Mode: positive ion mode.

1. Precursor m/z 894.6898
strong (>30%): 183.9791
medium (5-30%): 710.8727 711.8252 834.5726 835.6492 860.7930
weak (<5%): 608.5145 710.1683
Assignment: Likely the lipid PC 44:4 (C52H96NO8P, [M+H]+). This scan alone may not settle the call. Estimated probability 0.84. It comes off at 3799 s.
Annotated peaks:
- 608.5145 C37H71NO3P+

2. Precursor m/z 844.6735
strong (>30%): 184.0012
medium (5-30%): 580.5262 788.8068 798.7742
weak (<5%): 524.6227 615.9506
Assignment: C48H95NO8P+; most likely C48H94NO8P as [M+H]+. No structure assigned. This scan alone may not settle the call. Estimated probability 0.75. It comes off at 3805 s.
Annotated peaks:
- 580.5262 C36H70NO4+
- 184.0012 C3H7NO6P+

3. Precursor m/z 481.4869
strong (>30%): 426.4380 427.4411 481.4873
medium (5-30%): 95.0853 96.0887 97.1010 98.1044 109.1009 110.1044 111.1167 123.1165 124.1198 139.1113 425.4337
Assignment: Small ions: 139.1113 C9H15O+, 123.1165 C9H15+, 111.1167 C8H15+, 109.1009 C8H13+, 97.1010 C7H13+, 95.0853 C7H11+. It comes off at 3838 s.

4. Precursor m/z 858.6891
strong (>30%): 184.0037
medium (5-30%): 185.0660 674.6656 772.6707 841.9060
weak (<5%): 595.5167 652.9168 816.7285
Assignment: Tentative composition C49H97NO8P+. This scan alone may not settle the call. It comes off at 3835 s.

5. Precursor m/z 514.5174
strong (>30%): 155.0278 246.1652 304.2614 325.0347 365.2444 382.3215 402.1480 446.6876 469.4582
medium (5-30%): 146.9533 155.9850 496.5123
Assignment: Tentative composition C32H68NO3+. This scan alone may not settle the call. It comes off at 3832 s.

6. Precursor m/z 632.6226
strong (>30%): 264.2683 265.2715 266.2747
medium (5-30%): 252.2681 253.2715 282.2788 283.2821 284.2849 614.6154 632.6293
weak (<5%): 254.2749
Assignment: Tentative composition C42H80NO2+. What was isolated is the M+2 isotope of that ion. It comes off at 3834 s.

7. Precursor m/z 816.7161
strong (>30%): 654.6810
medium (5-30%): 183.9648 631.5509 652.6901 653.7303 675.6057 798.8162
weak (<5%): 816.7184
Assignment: Tentative composition C48H96NO8+. What was isolated is the M+2 isotope of that ion. It comes off at 3844 s.

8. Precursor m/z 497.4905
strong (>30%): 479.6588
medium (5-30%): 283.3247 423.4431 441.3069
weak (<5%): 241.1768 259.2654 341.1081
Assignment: Tentative composition C32H65O3+. This scan alone may not settle the call. Some main peaks are unassigned, so the spectrum may be mixed. It comes off at 3829 s.

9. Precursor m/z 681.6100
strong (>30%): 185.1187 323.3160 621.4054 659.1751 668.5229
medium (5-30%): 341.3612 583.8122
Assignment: Tentative composition C41H81N2O5+. This scan alone may not settle the call. It comes off at 3816 s.

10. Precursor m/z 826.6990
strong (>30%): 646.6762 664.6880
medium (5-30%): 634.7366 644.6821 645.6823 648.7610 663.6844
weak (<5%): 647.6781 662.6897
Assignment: Tentative composition C49H94NO8+. What was isolated is the M+2 isotope of that ion. It comes off at 3836 s.

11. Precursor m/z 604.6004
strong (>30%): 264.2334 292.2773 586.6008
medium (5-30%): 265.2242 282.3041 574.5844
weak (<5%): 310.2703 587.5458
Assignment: Composition C40H78NO2+; not identified further. This scan alone may not settle the call. It comes off at 3826 s.

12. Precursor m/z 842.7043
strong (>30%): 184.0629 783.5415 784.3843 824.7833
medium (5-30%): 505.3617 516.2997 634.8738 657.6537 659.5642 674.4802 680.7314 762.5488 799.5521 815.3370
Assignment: Tentative composition C49H96NO9+. Another ion of the same compound would help confirm this. It comes off at 3826 s.

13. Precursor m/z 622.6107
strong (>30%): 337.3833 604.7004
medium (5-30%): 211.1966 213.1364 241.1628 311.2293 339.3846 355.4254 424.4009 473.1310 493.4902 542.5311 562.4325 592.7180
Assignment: Tentative composition C40H80NO3+. It comes off at 3830 s.

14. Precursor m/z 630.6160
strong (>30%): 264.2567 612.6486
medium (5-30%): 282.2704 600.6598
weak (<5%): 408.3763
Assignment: Composition C42H80NO2+; not identified further. This scan alone may not settle the call. Some main peaks are unassigned, so the spectrum may be mixed. It comes off at 3846 s.

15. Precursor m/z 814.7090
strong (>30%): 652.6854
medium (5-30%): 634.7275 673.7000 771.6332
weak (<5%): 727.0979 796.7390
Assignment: Tentative composition C48H96NO8+. This scan alone may not settle the call. Estimated probability 0.72. It comes off at 3842 s.
Annotated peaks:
- 652.6854 C47H88+•

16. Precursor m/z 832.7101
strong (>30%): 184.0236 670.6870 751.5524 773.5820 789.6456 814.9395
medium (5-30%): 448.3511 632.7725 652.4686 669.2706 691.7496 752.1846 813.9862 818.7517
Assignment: Tentative composition C48H96NO9+. What was isolated is the M+2 isotope of that ion. It comes off at 3813 s.

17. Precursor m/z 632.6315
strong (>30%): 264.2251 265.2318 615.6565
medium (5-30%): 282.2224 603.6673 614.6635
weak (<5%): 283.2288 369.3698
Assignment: Tentative composition C42H82NO2+. This scan alone may not settle the call. Some main peaks are unassigned, so the spectrum may be mixed. It comes off at 3804 s.

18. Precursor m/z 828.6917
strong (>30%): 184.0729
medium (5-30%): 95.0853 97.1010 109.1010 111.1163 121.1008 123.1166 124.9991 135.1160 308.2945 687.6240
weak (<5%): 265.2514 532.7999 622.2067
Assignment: Small ions: 135.1160 C10H15+, 123.1166 C9H15+, 121.1008 C9H13+, 111.1163 C8H15+, 109.1010 C8H13+, 97.1010 C7H13+, 95.0853 C7H11+. It comes off at 3803 s.

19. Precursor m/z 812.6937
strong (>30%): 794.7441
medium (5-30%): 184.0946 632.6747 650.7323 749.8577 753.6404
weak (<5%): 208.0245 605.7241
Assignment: Tentative composition C48H94NO8+. Some main peaks are unassigned, so the spectrum may be mixed. It comes off at 3820 s.

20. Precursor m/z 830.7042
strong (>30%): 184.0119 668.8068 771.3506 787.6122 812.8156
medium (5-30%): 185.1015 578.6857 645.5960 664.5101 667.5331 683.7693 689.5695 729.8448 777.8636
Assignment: Tentative composition C48H96NO9+. This scan alone may not settle the call. Some main peaks are unassigned, so the spectrum may be mixed. It comes off at 3829 s.

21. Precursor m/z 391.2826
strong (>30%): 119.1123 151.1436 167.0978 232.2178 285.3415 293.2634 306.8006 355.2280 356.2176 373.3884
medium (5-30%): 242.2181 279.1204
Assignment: Tentative composition C24H39O4+. This scan alone may not settle the call. It comes off at 3839 s.

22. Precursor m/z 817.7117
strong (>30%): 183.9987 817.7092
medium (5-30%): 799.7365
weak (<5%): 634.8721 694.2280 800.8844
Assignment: Tentative composition C47H98N2O6P+. This scan alone may not settle the call. It comes off at 3815 s.

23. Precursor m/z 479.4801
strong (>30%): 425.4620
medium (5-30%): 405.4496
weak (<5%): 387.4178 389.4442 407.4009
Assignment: Tentative composition C32H63O2+. This scan alone may not settle the call. Some main peaks are unassigned, so the spectrum may be mixed. It comes off at 3829 s.

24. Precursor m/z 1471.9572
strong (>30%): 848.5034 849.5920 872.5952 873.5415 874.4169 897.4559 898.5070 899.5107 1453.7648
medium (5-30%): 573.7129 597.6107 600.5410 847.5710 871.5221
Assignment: Tentative composition C81H142NaO17P2+. This scan alone may not settle the call. Some main peaks are unassigned, so the spectrum may be mixed. It comes off at 3848 s.

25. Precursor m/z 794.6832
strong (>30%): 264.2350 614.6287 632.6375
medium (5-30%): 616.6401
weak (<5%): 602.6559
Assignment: Composition C48H92NO7+; not identified further. This scan alone may not settle the call. It comes off at 3798 s.

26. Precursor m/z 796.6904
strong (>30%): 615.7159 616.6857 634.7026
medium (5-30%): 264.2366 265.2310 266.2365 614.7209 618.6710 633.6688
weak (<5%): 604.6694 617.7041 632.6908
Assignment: Tentative composition C48H92NO7+. What was isolated is the M+2 isotope of that ion. It comes off at 3802 s.

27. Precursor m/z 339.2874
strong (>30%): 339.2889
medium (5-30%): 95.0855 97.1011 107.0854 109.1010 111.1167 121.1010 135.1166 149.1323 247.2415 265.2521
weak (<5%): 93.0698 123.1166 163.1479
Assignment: C21H39O3+; most likely C21H40O4 as [M+H-H2O]+. No structure assigned. Estimated probability 0.84. It comes off at 3816 s.
Annotated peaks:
- 339.2889 C21H39O3+ precursor
- 265.2521 C18H33O+ (loss of C3H6O2)
- 247.2415 C18H31+ (loss of C3H8O3)
- 163.1479 C12H19+
- 149.1323 C11H17+
- 135.1166 C10H15+
- 123.1166 C9H15+
- 121.1010 C9H13+
- 111.1167 C8H15+
- 109.1010 C8H13+
- 107.0854 C8H11+
- 97.1011 C7H13+
- 95.0855 C7H11+
- 93.0698 C7H9+

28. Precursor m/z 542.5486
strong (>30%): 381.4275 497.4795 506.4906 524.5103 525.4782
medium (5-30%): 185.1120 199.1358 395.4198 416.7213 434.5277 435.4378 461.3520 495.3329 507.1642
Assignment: Tentative composition C34H72NO3+. This scan alone may not settle the call. Some main peaks are unassigned, so the spectrum may be mixed. It comes off at 3832 s.

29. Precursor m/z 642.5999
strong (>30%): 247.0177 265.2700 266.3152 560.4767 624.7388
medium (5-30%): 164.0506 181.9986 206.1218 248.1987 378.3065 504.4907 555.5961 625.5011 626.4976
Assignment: Tentative composition C39H80NO5+. It comes off at 3802 s.

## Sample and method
Species: Mus musculus
MS platform: LTQ Orbitrap Velos
Run details: treatment: wild-type West Nile virus; material: brain cortex; strain: C57BL/6J; extract: MPLEx chloroform/methanol, lipid phase; time: 2 days; method: LC-MS/MS lipidomics, positive mode, C18 150 mm
Project: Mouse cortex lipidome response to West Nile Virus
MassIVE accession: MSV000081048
